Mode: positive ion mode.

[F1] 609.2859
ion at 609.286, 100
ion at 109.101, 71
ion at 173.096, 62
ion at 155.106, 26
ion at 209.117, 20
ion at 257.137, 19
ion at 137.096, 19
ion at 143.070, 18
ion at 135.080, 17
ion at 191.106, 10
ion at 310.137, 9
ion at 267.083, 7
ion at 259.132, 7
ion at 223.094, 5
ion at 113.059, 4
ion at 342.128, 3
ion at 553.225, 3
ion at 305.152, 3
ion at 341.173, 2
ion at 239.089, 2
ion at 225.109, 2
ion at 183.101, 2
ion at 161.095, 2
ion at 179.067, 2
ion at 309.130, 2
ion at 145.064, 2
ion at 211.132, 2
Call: Low-mass fragments fit 155.106 C9H15O2+, 143.070 C7H11O3+, 137.096 C9H13O+, 135.080 C9H11O+, 113.059 C6H9O2+, 109.101 C8H13+. Tentative formulas, best first: C29H46NaO12+ (score 0.12, explains 98%). RT = 293 s

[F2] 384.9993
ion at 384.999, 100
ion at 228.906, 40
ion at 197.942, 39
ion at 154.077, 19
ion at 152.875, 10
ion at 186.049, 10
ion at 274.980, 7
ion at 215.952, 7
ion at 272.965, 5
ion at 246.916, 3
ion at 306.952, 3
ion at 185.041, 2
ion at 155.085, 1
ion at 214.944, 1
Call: Reads as inorganic or metal-containing ion. (p = 0.80). RT = 295 s

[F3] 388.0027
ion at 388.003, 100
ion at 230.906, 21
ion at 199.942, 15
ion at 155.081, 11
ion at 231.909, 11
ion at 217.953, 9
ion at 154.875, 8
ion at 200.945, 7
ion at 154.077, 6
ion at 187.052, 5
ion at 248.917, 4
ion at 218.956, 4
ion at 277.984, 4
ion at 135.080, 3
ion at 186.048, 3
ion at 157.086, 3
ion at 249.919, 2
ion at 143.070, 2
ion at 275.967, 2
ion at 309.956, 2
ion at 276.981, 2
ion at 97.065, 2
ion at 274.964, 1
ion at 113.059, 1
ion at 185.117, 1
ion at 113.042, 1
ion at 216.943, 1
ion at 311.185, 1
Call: Reads as inorganic or metal-containing ion. (p = 0.80). RT = 296 s

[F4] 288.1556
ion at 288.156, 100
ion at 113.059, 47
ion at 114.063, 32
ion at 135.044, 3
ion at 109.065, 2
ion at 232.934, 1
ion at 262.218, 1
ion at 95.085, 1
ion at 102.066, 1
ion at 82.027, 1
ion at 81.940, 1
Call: Tentative composition C15H23NNaO3+. This scan alone may not settle the call. (p = 0.75). RT = 301 s.
Peak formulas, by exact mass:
  113.059: C6H9O2+
  135.044: C8H7O2+
  288.156: precursor

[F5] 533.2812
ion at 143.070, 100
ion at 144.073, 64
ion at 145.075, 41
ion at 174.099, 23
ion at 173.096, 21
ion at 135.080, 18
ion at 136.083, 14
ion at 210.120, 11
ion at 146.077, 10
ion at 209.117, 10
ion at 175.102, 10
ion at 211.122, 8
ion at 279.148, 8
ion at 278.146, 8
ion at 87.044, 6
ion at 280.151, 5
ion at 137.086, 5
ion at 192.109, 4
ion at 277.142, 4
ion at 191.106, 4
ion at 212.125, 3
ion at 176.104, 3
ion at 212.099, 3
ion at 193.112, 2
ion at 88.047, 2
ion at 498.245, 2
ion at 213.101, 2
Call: Low-mass fragments fit 143.070 C7H11O3+, 135.080 C9H11O+, 87.044 C4H7O2+. RT = 303 s

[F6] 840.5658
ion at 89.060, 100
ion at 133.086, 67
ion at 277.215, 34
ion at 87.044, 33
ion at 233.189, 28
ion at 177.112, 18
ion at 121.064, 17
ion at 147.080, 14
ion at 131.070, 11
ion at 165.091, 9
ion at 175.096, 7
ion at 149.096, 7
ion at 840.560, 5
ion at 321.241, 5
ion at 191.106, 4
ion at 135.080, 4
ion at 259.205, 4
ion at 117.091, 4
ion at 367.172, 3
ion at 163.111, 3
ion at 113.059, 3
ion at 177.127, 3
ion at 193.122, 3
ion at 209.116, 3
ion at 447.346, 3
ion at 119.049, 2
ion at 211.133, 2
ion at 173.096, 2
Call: Ion C42H82NO15+, likely [M+NH4]+ of C42H78O15; structure open. (p = 0.74). RT = 311 s.
Peak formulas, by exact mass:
  87.044: C4H7O2+
  89.060: C4H9O2+
  121.064: C8H9O+
  131.070: C6H11O3+
  133.086: C6H13O3+
  135.080: C9H11O+
  147.080: C10H11O+
  149.096: C10H13O+
  165.091: C10H13O2+
  175.096: C8H15O4+
  177.112: C8H17O4+
  191.106: C12H15O2+
  233.189: C16H25O+
  277.215: C18H29O2+
  321.241: C20H33O3+
  840.560: precursor
Ranked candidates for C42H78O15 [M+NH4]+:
  Triton X-100.14, CC(C)(C)CC(C)(C)c1ccc(OCCOCCOCCOCCOCCOCCOCCOCCOCCOCCOCCOCCOCCOCCO)cc1: 0.30
  CCCCCCCCc1ccc(OCCOCCOCCOCCOCCOCCOCCOCCOCCOCCOCCOCCOCCOCCO)cc1: 0.15
  not listed: 0.55

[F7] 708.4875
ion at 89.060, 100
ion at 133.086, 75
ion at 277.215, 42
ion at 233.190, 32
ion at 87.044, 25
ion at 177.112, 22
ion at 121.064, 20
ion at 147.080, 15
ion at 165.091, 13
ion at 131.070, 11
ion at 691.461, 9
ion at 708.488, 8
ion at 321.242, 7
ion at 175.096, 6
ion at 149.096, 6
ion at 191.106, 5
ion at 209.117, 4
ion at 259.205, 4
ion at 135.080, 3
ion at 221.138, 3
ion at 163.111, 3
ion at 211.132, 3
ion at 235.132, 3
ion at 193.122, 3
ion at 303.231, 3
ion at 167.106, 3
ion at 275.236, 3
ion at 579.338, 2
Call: [M+NH4]+ of C36H66O12; best candidate, uncertain: Octoxynol-11, CC(C)(C)CC(C)(C)c1ccc(OCCOCCOCCOCCOCCOCCOCCOCCOCCOCCOCCO)cc1. (p = 0.58). RT = 313 s.
Peak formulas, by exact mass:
  87.044: C4H7O2+
  89.060: C4H9O2+
  121.064: C8H9O+
  131.070: C6H11O3+
  133.086: C6H13O3+
  147.080: C10H11O+
  149.096: C10H13O+
  165.091: C10H13O2+
  175.096: C8H15O4+
  177.112: C8H17O4+
  191.106: C12H15O2+
  209.117: C12H17O3+
  233.190: C16H25O+
  259.205: C18H27O+
  277.215: C18H29O2+
  321.242: C20H33O3+
  691.461: C36H67O12+
  708.488: precursor
Ranked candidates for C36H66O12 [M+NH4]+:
  Octoxynol-11, CC(C)(C)CC(C)(C)c1ccc(OCCOCCOCCOCCOCCOCCOCCOCCOCCOCCOCCO)cc1: 0.58
  CCCCCCCCc1ccc(OCCOCCOCCOCCOCCOCCOCCOCCOCCOCCOCCO)cc1: 0.08
  not listed: 0.34

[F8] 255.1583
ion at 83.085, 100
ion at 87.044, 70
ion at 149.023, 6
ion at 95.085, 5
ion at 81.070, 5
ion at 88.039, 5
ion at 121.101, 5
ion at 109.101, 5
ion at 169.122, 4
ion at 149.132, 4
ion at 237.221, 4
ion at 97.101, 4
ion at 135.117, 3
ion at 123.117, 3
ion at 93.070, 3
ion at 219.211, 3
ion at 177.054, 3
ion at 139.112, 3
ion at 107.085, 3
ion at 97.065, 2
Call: Ion C14H23O4+, likely [M+H]+ of C14H22O4; structure open. (p = 0.86). RT = 315 s.
Peak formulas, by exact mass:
  81.070: C6H9+
  83.085: C6H11+
  87.044: C4H7O2+
  95.085: C7H11+
  109.101: C8H13+
  121.101: C9H13+
  169.122: C10H17O2+
Ranked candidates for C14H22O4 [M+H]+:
  6-(2-methylprop-2-enoyloxy)hexyl 2-methylprop-2-enoate, C=C(C)C(=O)OCCCCCCOC(=O)C(=C)C: 0.47
  6-but-2-enoyloxyhexyl but-2-enoate, CC=CC(=O)OCCCCCCOC(=O)C=CC: 0.13
  C=C(C)C(=O)OCCC(C)CCOC(=O)C(=C)C: 0.04
  not listed: 0.36

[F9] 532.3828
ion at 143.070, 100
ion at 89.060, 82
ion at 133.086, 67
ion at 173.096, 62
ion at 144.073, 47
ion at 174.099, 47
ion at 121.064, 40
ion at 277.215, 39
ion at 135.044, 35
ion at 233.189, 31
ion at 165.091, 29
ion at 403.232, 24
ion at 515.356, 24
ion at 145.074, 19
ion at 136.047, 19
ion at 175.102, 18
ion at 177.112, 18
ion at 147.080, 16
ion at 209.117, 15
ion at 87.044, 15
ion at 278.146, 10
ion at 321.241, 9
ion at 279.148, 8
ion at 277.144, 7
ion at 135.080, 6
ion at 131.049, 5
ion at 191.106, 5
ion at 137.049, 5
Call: Tentative composition C28H54NO8+. This scan alone may not settle the call. (p = 0.79). RT = 315 s.
Peak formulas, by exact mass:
  87.044: C4H7O2+
  121.064: C8H9O+
  131.049: C9H7O+
  135.044: C8H7O2+
  135.080: C9H11O+
  143.070: C7H11O3+
  147.080: C10H11O+
  165.091: C10H13O2+
  173.096: C12H13O+
  191.106: C12H15O2+
  209.117: C12H17O3+
  233.189: C16H25O+
  277.144: C16H21O4+
  277.215: C18H29O2+
  403.232: C20H35O8+
  515.356: C28H51O8+
Ranked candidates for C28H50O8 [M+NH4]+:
  CC(C)(C)CC(C)(C)c1ccc(OCCOCCOCCOCCOCCOCCOCCO)cc1: 0.33
  CCCCCCCCc1ccc(OCCOCCOCCOCCOCCOCCOCCO)cc1: 0.05
  not listed: 0.62

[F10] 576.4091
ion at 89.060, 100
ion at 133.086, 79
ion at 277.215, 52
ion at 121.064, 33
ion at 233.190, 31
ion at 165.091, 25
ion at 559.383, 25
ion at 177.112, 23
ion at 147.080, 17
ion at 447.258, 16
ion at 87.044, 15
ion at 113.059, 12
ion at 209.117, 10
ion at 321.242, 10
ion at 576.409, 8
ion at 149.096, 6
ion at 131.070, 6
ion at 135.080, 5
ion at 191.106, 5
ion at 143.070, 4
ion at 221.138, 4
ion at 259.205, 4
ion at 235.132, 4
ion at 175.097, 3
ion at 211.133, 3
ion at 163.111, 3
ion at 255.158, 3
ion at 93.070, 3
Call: [M+NH4]+ of C30H54O9; best candidate, uncertain: Anapoe-X-114, CC(C)(C)CC(C)(C)c1ccc(OCCOCCOCCOCCOCCOCCOCCOCCO)cc1. (p = 0.53). RT = 315 s.
Peak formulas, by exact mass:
  87.044: C4H7O2+
  89.060: C4H9O2+
  113.059: C6H9O2+
  121.064: C8H9O+
  131.070: C6H11O3+
  133.086: C6H13O3+
  135.080: C9H11O+
  147.080: C10H11O+
  149.096: C10H13O+
  165.091: C10H13O2+
  177.112: C8H17O4+
  191.106: C12H15O2+
  209.117: C12H17O3+
  233.190: C16H25O+
  277.215: C18H29O2+
  447.258: C22H39O9+
  559.383: C30H55O9+
  576.409: precursor
Ranked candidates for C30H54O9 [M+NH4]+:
  Anapoe-X-114, CC(C)(C)CC(C)(C)c1ccc(OCCOCCOCCOCCOCCOCCOCCOCCO)cc1: 0.53
  CCCCCCCCc1ccc(OCCOCCOCCOCCOCCOCCOCCOCCO)cc1: 0.11
  not listed: 0.36

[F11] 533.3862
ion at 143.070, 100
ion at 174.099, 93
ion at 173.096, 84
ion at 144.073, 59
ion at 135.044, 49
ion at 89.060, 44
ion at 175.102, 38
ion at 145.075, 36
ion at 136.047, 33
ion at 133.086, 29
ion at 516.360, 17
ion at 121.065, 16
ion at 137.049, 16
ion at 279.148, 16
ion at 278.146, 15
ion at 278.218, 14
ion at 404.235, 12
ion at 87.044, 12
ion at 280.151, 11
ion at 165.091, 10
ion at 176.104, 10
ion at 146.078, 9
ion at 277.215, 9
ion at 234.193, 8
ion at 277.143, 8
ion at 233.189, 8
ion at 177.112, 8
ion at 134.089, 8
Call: Tentative composition C28H54NO8+. The selected precursor is its M+1 isotope peak. (p = 0.60). RT = 316 s

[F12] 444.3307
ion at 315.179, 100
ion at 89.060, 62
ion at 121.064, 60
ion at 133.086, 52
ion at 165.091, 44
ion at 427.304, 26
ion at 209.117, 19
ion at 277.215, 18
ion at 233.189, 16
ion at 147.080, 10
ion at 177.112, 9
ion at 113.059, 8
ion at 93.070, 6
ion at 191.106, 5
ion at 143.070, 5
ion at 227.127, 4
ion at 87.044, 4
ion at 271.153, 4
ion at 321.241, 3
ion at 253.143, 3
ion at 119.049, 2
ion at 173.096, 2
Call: [M+NH4]+ of C24H42O6, probably CC(C)(C)CC(C)(C)c1ccc(OCCOCCOCCOCCOCCO)cc1. Class: Benzene and substituted derivatives. (p = 0.76). RT = 316 s.
Peak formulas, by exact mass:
  93.070: C7H9+
  113.059: C6H9O2+
  121.064: C8H9O+
  143.070: C7H11O3+
  147.080: C10H11O+
  165.091: C10H13O2+
  191.106: C12H15O2+
  209.117: C12H17O3+
  227.127: C12H19O4+
  233.189: C16H25O+
  315.179: C16H27O6+
  427.304: C24H43O6+
Ranked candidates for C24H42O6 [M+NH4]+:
  CC(C)(C)CC(C)(C)c1ccc(OCCOCCOCCOCCOCCO)cc1: 0.76
  not listed: 0.24

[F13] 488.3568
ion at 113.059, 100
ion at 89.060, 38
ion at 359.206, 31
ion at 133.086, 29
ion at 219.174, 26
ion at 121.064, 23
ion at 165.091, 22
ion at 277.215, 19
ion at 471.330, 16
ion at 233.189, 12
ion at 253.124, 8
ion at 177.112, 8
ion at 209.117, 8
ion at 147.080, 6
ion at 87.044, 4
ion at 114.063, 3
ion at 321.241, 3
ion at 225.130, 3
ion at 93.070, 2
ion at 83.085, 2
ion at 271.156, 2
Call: [M+NH4]+ of C26H46O7, probably CC(C)(C)CC(C)(C)c1ccc(OCCOCCOCCOCCOCCOCCO)cc1. Class: Benzene and substituted derivatives. (p = 0.72). RT = 317 s.
Peak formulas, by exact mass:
  113.059: C6H9O2+
  121.064: C8H9O+
  147.080: C10H11O+
  165.091: C10H13O2+
  209.117: C12H17O3+
  219.174: C15H23O+
  233.189: C16H25O+
  359.206: C18H31O7+
  471.330: C26H47O7+
Ranked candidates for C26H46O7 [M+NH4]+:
  CC(C)(C)CC(C)(C)c1ccc(OCCOCCOCCOCCOCCOCCO)cc1: 0.72
  not listed: 0.28

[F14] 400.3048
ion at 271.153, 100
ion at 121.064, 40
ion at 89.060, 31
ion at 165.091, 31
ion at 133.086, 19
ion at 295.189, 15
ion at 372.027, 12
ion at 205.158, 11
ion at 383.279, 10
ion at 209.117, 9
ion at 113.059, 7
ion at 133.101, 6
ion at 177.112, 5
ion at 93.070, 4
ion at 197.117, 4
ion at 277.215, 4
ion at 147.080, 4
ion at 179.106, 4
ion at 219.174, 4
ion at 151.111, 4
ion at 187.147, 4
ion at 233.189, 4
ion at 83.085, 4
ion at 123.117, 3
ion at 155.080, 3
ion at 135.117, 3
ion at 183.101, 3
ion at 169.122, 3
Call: [M+NH4]+ of C22H38O5, probably Triton X-45(n=4), CC(C)(C)CC(C)(C)c1ccc(OCCOCCOCCOCCO)cc1. Class: Benzene and substituted derivatives. (p = 0.76). RT = 317 s.
Peak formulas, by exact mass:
  93.070: C7H9+
  113.059: C6H9O2+
  121.064: C8H9O+
  133.101: C10H13+
  165.091: C10H13O2+
  197.117: C11H17O3+
  205.158: C14H21O+
  209.117: C12H17O3+
  271.153: C14H23O5+
  383.279: C22H39O5+
Ranked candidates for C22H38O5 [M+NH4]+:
  Triton X-45(n=4), CC(C)(C)CC(C)(C)c1ccc(OCCOCCOCCOCCO)cc1: 0.76
  not listed: 0.24

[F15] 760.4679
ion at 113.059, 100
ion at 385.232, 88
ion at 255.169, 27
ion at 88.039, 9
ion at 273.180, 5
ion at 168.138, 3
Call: Low-mass fragments fit 113.059 C6H9O2+, 88.039 C3H6NO2+. RT = 317 s

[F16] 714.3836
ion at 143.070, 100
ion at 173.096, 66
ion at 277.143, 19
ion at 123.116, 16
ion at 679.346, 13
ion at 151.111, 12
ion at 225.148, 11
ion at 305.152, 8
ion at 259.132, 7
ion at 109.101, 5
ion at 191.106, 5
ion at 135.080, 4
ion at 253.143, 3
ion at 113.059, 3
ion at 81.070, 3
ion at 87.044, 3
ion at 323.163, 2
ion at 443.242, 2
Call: Neutral losses: H2O + NH3 to 679.346. Low-mass fragments fit 151.111 C10H15O+, 143.070 C7H11O3+, 123.116 C9H15+, 109.101 C8H13+. Tentative formulas, best first: C39H56NO11+ (score 0.22, explains 100%). RT = 321 s

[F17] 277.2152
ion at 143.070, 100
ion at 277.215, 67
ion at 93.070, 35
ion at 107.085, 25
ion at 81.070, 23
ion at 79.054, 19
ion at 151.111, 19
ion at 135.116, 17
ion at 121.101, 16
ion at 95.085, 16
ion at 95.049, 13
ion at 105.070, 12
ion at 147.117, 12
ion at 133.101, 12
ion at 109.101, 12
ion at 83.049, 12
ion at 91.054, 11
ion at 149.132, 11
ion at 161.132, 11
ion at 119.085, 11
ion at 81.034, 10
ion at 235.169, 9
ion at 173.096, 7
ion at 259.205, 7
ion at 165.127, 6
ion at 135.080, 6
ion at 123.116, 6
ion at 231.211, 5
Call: The ion is C18H29O2+. (p = 1.00). RT = 321 s.
Peak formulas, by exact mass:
  79.054: C6H7+
  81.034: C5H5O+
  81.070: C6H9+
  83.049: C5H7O+
  91.054: C7H7+
  93.070: C7H9+
  95.049: C6H7O+
  95.085: C7H11+
  105.070: C8H9+
  107.085: C8H11+
  109.101: C8H13+
  119.085: C9H11+
  121.101: C9H13+
  123.116: C9H15+
  133.101: C10H13+
  135.080: C9H11O+
  135.116: C10H15+
  147.117: C11H15+
  149.132: C11H17+
  151.111: C10H15O+
  161.132: C12H17+
  165.127: C11H17O+
  231.211: C17H27+
  235.169: C15H23O2+
  259.205: C18H27O+
  277.215: precursor

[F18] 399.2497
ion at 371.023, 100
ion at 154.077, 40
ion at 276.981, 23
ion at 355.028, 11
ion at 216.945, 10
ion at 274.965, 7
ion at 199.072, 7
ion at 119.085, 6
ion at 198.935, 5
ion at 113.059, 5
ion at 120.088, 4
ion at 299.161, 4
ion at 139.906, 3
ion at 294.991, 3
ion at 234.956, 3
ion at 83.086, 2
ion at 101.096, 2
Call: Tentative composition C18H40O7P+. Some main peaks are unassigned, so the spectrum may be mixed. RT = 322 s

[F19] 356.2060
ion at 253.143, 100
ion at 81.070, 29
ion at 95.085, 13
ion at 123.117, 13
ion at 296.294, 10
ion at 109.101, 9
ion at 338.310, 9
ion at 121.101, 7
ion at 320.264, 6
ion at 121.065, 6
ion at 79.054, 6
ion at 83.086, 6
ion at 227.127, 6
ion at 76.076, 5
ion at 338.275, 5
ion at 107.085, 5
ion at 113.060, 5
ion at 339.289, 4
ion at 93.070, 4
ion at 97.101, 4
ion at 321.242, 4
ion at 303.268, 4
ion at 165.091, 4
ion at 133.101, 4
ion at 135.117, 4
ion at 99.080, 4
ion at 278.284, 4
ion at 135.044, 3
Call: Tentative composition C18H30NO6+. Class: Carboxylic acids and derivatives. (p = 0.68). RT = 323 s.
Peak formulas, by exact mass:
  76.076: C3H10NO+
  79.054: C6H7+
  81.070: C6H9+
  83.086: C6H11+
  93.070: C7H9+
  95.085: C7H11+
  97.101: C7H13+
  107.085: C8H11+
  109.101: C8H13+
  113.060: C6H9O2+
  121.065: C8H9O+
  121.101: C9H13+
  123.117: C9H15+
  227.127: C12H19O4+
  253.143: C14H21O4+

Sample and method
Organism or sample type: Homo sapiens
Instrument: Q Exactive
Method: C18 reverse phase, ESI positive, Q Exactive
Clinical group: no disease reported
Material: tooth powder
Extract: methanol-water (1:1)
Data set: phase2 1000 teeth
Tags: Teeth, Stains
Repository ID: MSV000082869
